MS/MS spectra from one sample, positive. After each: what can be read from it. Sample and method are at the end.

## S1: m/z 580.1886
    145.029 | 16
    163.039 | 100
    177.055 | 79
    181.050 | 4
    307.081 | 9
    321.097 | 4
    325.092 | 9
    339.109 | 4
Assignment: Tentative composition C23H34NO16+. Another ion of the same compound would help confirm this. Confidence 0.72. Retention 134 s.
Assigned peaks: 339.109 = C16H19O8+; 325.092 = C15H17O8+; 321.097 = C16H17O7+; 307.081 = C15H15O7+; 181.050 = C9H9O4+; 177.055 = C10H9O3+; 163.039 = C9H7O3+; 145.029 = C9H5O2+

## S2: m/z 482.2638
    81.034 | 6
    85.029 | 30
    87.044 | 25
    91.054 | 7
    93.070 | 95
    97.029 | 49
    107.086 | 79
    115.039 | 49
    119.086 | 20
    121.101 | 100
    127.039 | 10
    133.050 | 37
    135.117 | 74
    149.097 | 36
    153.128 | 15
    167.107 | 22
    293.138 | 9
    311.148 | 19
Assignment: By mass alone: 153.128 C10H17O+, 149.097 C10H13O+, 135.117 C10H15+, 133.050 C5H9O4+, 127.039 C6H7O3+, 121.101 C9H13+, 119.086 C9H11+, 115.039 C5H7O3+, 107.086 C8H11+, 97.029 C5H5O2+, 93.070 C7H9+, 91.054 C7H7+, 87.044 C4H7O2+, 85.029 C4H5O2+, 81.034 C5H5O+. Formula: undetermined. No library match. Retention 134 s.

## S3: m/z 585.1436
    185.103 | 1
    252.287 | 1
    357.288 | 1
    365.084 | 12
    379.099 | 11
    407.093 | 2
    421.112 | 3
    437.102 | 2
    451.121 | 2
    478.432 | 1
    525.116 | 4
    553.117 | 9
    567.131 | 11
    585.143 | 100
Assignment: Likely formula C23H30O16 ([M+Na]+, ion C23H30NaO16+). A better scan would help confirm this. Confidence 0.73. Retention 135 s.
Assigned peaks: 585.143 = C23H30NaO16+ precursor; 567.131 = C23H28NaO15+ (loss of H2O); 553.117 = C22H26NaO15+ (loss of CH4O); 451.121 = C19H24NaO11+ (loss of C4H6O5); 379.099 = C16H20NaO9+; 365.084 = C15H18NaO9+

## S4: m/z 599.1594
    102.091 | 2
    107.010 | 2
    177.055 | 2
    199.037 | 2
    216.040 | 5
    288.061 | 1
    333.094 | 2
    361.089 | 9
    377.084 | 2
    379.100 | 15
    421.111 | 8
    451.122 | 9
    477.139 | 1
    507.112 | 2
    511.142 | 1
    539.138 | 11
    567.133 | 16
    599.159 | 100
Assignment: Likely formula C24H32O16 ([M+Na]+, ion C24H32NaO16+). Confidence 0.85. Retention 135 s.
Assigned peaks: 599.159 = C24H32NaO16+ precursor; 567.133 = C23H28NaO15+ (loss of CH4O); 539.138 = C22H28NaO14+ (loss of C2H4O2); 511.142 = C21H28NaO13+ (loss of C3H4O3); 451.122 = C19H24NaO11+ (loss of C5H8O5); 421.111 = C18H22NaO10+ (loss of C6H10O6); 379.100 = C16H20NaO9+; 377.084 = C16H18NaO9+; 361.089 = C16H18NaO8+; 333.094 = C15H18NaO7+; 216.040 = C10H9NaO4+•; 199.037 = C10H8NaO3+; 177.055 = C10H9O3+; 107.010 = C4H4NaO2+

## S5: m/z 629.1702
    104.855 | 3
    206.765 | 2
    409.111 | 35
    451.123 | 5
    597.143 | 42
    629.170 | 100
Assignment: Tentative composition C25H34NaO17+. Confidence 0.67. Retention 143 s.
Assigned peaks: 629.170 = C25H34NaO17+ precursor; 597.143 = C24H30NaO16+ (loss of CH4O); 409.111 = C17H22NaO10+

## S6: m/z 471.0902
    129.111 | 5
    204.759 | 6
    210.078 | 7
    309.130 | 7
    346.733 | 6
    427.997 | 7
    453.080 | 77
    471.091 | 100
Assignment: Tentative composition C21H20NaO11+. Possibly formed in the source. Confidence 0.84. Retention 143 s.
Assigned peaks: 471.091 = C21H20NaO11+ precursor; 453.080 = C21H18NaO10+ (loss of H2O)

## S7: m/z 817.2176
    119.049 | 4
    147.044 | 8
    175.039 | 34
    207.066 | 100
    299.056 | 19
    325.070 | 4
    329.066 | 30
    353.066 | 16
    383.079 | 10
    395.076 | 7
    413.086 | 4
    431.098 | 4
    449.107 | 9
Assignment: [M+H]+ of C38H40O20; a weak lead is 7-O-(6-sinapoylglucosyl)isoorientin, COc1cc(C=CC(=O)OCC2OC(Oc3cc4oc(-c5ccc(O)c(O)c5)cc(=O)c4c(O)c3C3OC(CO)C(O)C(O)C3O)C(O)C(O)C2O)cc(OC)c1O or something close to it. Confidence 0.53. Retention 146 s.
Ranked candidates for C38H40O20 [M+H]+: 7-O-(6-sinapoylglucosyl)isoorientin, COc1cc(C=CC(=O)OCC2OC(Oc3cc4oc(-c5ccc(O)c(O)c5)cc(=O)c4c(O)c3C3OC(CO)C(O)C(O)C3O)C(O)C(O)C2O)cc(OC)c1O (0.27); something else (0.73)
Assigned peaks: 449.107 = C21H21O11+; 431.098 = C21H19O10+; 413.086 = C21H17O9+; 395.076 = C21H15O8+; 353.066 = C19H13O7+; 329.066 = C17H13O7+; 299.056 = C16H11O6+; 207.066 = C11H11O4+; 175.039 = C10H7O3+; 147.044 = C9H7O2+; 119.049 = C8H7O+

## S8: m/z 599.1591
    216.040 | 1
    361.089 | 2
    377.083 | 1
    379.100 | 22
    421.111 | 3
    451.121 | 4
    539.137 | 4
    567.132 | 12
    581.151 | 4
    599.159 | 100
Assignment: Likely formula C24H32O16 ([M+Na]+, ion C24H32NaO16+). Confidence 0.89. Retention 150 s.
Assigned peaks: 599.159 = C24H32NaO16+ precursor; 567.132 = C23H28NaO15+ (loss of CH4O); 539.137 = C22H28NaO14+ (loss of C2H4O2); 451.121 = C19H24NaO11+ (loss of C5H8O5); 421.111 = C18H22NaO10+ (loss of C6H10O6); 379.100 = C16H20NaO9+; 377.083 = C16H18NaO9+; 361.089 = C16H18NaO8+

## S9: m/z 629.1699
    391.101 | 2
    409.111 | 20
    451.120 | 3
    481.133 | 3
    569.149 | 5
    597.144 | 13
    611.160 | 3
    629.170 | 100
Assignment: Likely formula C25H34O17 ([M+Na]+, ion C25H34NaO17+). Confidence 0.74. Retention 151 s.
Assigned peaks: 629.170 = C25H34NaO17+ precursor; 611.160 = C25H32NaO16+ (loss of H2O); 597.144 = C24H30NaO16+ (loss of CH4O); 569.149 = C23H30NaO15+ (loss of C2H4O2); 451.120 = C19H24NaO11+ (loss of C6H10O6); 409.111 = C17H22NaO10+

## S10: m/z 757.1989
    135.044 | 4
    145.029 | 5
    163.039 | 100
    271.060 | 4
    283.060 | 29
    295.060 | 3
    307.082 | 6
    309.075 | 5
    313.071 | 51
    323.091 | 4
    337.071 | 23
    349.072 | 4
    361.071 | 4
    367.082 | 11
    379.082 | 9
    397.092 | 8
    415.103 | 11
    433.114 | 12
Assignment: [M+H]+ of C36H36O18; a weak lead is O=C(C=Cc1ccc(O)c(O)c1)OCC1OC(OC2C(c3c(O)cc4oc(-c5ccc(O)cc5)cc(=O)c4c3O)OC(CO)C(O)C2O)C(O)C(O)C1O or something close to it. Confidence 0.53. Retention 152 s.
Ranked candidates for C36H36O18 [M+H]+: O=C(C=Cc1ccc(O)c(O)c1)OCC1OC(OC2C(c3c(O)cc4oc(-c5ccc(O)cc5)cc(=O)c4c3O)OC(CO)C(O)C2O)C(O)C(O)C1O (0.23); Isovitexin 7-O-(6'''-caffeoyl)-glucopyranoside, O=C(C=Cc1ccc(O)c(O)c1)OCC1OC(Oc2cc3oc(-c4ccc(O)cc4)cc(=O)c3c(O)c2C2OC(CO)C(O)C(O)C2O)C(O)C(O)C1O (0.08); something else (0.69)
Assigned peaks: 433.114 = C21H21O10+; 415.103 = C21H19O9+; 397.092 = C21H17O8+; 379.082 = C21H15O7+; 367.082 = C20H15O7+; 337.071 = C19H13O6+; 313.071 = C17H13O6+; 309.075 = C18H13O5+; 307.082 = C15H15O7+; 283.060 = C16H11O5+; 271.060 = C15H11O5+; 163.039 = C9H7O3+; 145.029 = C9H5O2+; 135.044 = C8H7O2+

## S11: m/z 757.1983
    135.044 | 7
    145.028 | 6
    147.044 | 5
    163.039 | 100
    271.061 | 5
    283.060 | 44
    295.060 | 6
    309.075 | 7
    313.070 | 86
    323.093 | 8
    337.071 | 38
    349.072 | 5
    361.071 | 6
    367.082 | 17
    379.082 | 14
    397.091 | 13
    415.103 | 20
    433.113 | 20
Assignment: [M+H]+ of C36H36O18; a weak lead is O=C(C=Cc1ccc(O)c(O)c1)OCC1OC(OC2C(c3c(O)cc4oc(-c5ccc(O)cc5)cc(=O)c4c3O)OC(CO)C(O)C2O)C(O)C(O)C1O or something close to it. Confidence 0.53. Retention 158 s.
Ranked candidates for C36H36O18 [M+H]+: O=C(C=Cc1ccc(O)c(O)c1)OCC1OC(OC2C(c3c(O)cc4oc(-c5ccc(O)cc5)cc(=O)c4c3O)OC(CO)C(O)C2O)C(O)C(O)C1O (0.23); Isovitexin 7-O-(6'''-caffeoyl)-glucopyranoside, O=C(C=Cc1ccc(O)c(O)c1)OCC1OC(Oc2cc3oc(-c4ccc(O)cc4)cc(=O)c3c(O)c2C2OC(CO)C(O)C(O)C2O)C(O)C(O)C1O (0.08); something else (0.69)
Assigned peaks: 433.113 = C21H21O10+; 415.103 = C21H19O9+; 397.091 = C21H17O8+; 379.082 = C21H15O7+; 367.082 = C20H15O7+; 361.071 = C21H13O6+; 349.072 = C20H13O6+; 337.071 = C19H13O6+; 323.093 = C19H15O5+; 313.070 = C17H13O6+; 309.075 = C18H13O5+; 295.060 = C17H11O5+; 283.060 = C16H11O5+; 271.061 = C15H11O5+; 163.039 = C9H7O3+; 147.044 = C9H7O2+; 145.028 = C9H5O2+; 135.044 = C8H7O2+

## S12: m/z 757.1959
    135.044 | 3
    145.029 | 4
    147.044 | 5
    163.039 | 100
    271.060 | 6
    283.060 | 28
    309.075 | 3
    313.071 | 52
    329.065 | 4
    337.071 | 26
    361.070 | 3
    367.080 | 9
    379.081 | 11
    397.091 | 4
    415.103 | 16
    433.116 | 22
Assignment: [M+H]+ of C36H36O18; a weak lead is O=C(C=Cc1ccc(O)c(O)c1)OCC1OC(OC2C(c3c(O)cc4oc(-c5ccc(O)cc5)cc(=O)c4c3O)OC(CO)C(O)C2O)C(O)C(O)C1O or something close to it. Likely class: Flavonoids. Confidence 0.53. Retention 161 s.
Ranked candidates for C36H36O18 [M+H]+: O=C(C=Cc1ccc(O)c(O)c1)OCC1OC(OC2C(c3c(O)cc4oc(-c5ccc(O)cc5)cc(=O)c4c3O)OC(CO)C(O)C2O)C(O)C(O)C1O (0.23); Isovitexin 7-O-(6'''-caffeoyl)-glucopyranoside, O=C(C=Cc1ccc(O)c(O)c1)OCC1OC(Oc2cc3oc(-c4ccc(O)cc4)cc(=O)c3c(O)c2C2OC(CO)C(O)C(O)C2O)C(O)C(O)C1O (0.08); something else (0.69)
Assigned peaks: 415.103 = C21H19O9+; 379.081 = C21H15O7+; 367.080 = C20H15O7+; 337.071 = C19H13O6+; 329.065 = C17H13O7+; 313.071 = C17H13O6+; 283.060 = C16H11O5+; 271.060 = C15H11O5+; 163.039 = C9H7O3+; 147.044 = C9H7O2+; 145.029 = C9H5O2+

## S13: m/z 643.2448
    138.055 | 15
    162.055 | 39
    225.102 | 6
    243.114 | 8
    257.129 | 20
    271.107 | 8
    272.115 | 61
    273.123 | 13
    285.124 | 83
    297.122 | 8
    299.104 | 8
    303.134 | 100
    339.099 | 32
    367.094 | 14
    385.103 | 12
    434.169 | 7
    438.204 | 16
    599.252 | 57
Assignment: By mass alone: 138.055 C7H8NO2+. Formula: undetermined. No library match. Retention 208 s.

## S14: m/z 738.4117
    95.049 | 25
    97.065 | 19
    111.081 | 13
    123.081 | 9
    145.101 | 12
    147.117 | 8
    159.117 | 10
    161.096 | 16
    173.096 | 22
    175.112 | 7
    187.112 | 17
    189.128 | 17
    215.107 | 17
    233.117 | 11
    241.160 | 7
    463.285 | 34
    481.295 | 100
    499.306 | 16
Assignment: Likely Cucurbitacin B 2-O-beta-D-glucoside, CC(=O)OC(C)(C)C=CC(=O)C(C)(O)C1C(O)CC2(C)C3CC=C4C(CC(OC5OC(CO)C(O)C(O)C5O)C(=O)C4(C)C)C3(C)C(=O)CC12C or a close isomer (C38H56O13, [M+NH4]+). Likely class: Steroids and steroid derivatives. Confidence 0.71. Retention 222 s.
Ranked candidates for C38H56O13 [M+NH4]+: Cucurbitacin B 2-O-beta-D-glucoside, CC(=O)OC(C)(C)C=CC(=O)C(C)(O)C1C(O)CC2(C)C3CC=C4C(CC(OC5OC(CO)C(O)C(O)C5O)C(=O)C4(C)C)C3(C)C(=O)CC12C (0.71); CC(=O)OC(C)(C)C=CC(=O)C(C)(O)C1C(OC2OC(CO)C(O)C(O)C2O)CC2(C)C3CC=C4C(CC(O)C(=O)C4(C)C)C3(C)C(=O)CC12C (0.08); something else (0.21)
Assigned peaks: 499.306 = C30H43O6+; 481.295 = C30H41O5+; 241.160 = C17H21O+; 233.117 = C14H17O3+; 215.107 = C14H15O2+; 189.128 = C13H17O+; 187.112 = C13H15O+; 175.112 = C12H15O+; 173.096 = C12H13O+; 161.096 = C11H13O+; 159.117 = C12H15+; 147.117 = C11H15+; 145.101 = C11H13+; 123.081 = C8H11O+; 111.081 = C7H11O+; 97.065 = C6H9O+; 95.049 = C6H7O+

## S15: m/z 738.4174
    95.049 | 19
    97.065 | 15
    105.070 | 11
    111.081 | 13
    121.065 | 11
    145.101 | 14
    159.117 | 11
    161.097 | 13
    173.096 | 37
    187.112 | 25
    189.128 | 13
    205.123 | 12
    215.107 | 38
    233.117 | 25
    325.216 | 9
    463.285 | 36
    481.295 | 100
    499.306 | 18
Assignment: By mass alone: 159.117 C12H15+, 145.101 C11H13+, 121.065 C8H9O+, 111.081 C7H11O+, 105.070 C8H9+, 97.065 C6H9O+, 95.049 C6H7O+. Formula: undetermined. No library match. Retention 223 s.

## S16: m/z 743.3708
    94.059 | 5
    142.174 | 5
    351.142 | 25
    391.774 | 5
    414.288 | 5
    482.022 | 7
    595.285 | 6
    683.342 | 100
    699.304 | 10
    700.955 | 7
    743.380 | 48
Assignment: Tentative composition C36H56NO15+. The selected precursor is its M+1 isotope peak. Retention 223 s.

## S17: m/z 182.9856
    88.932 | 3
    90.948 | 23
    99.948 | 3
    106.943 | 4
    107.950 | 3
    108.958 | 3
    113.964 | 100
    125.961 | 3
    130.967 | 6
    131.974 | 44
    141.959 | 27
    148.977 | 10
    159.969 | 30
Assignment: Reads as inorganic or metal-containing ion. Confidence 0.80. Retention 262 s.

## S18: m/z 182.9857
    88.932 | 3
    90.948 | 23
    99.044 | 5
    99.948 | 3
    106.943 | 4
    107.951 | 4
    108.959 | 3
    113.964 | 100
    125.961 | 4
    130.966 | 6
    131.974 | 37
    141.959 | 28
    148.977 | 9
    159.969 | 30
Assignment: Reads as inorganic or metal-containing ion. Confidence 0.80. Retention 267 s.

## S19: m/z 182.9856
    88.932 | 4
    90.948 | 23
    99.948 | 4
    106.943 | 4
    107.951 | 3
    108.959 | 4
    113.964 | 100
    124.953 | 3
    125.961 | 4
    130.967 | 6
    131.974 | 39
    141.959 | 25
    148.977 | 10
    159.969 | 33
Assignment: Reads as inorganic or metal-containing ion. Confidence 0.80. Retention 272 s.

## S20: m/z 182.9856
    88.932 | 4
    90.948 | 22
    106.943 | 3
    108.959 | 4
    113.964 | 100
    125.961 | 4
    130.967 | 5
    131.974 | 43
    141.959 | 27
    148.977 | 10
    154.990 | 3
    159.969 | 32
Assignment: Probably not a sample metabolite as such: iron adduct ion, FeC5H7N2O2+. Confidence 0.91. Retention 277 s.

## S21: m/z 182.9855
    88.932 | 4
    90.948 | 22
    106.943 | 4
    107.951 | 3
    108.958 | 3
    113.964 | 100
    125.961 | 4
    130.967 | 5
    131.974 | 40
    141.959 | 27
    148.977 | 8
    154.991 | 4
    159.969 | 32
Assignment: Reads as inorganic or metal-containing ion. Confidence 0.80. Retention 283 s.

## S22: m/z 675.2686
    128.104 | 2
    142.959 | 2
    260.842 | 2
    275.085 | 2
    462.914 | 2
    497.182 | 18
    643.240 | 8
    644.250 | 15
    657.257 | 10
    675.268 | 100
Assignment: Mass differences fit H2O to 657.257. Candidate ion formulas, none certain: C38H40N2NaO8+ 0.76. The first would be C38H40N2O8 as [M+Na]+. If C38H40N2NaO8+: fragments: 657.257 C38H38N2NaO7+, 643.240 C37H36N2NaO7+, 142.959 C2NaO6+. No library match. Retention 284 s.

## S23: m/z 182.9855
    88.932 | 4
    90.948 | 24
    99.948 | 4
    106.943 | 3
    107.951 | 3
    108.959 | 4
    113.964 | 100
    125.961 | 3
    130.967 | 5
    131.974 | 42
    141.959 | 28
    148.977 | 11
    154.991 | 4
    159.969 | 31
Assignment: Probably not a sample metabolite as such: iron adduct ion, FeC5H7N2O2+. Confidence 0.91. Retention 288 s.

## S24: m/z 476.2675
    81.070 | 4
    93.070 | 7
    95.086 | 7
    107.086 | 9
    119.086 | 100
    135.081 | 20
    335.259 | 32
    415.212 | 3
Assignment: By mass alone: 135.081 C9H11O+, 119.086 C9H11+, 107.086 C8H11+, 95.086 C7H11+, 93.070 C7H9+. Candidate ion formulas, none certain: C23H42NO7S+ 0.12. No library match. Retention 290 s.

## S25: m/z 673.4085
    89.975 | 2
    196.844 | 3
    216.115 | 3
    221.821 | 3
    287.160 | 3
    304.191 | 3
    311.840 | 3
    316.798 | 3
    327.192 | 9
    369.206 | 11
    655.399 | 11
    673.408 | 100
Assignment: Mass differences fit H2O to 655.399. Candidate ion formulas, none certain: C34H61N2O9S+ 0.10. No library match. Retention 292 s.

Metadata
Organism or sample type: Cucumis melo (melon)
Mass spectrometer: Q Exactive
Time: 5 days
Material: leaves
Treatment: co-inoculation Pseudomonas chlororaphis 1606 + Bacillus subtilis triple mutant
Data set: bacterized leaves
Repository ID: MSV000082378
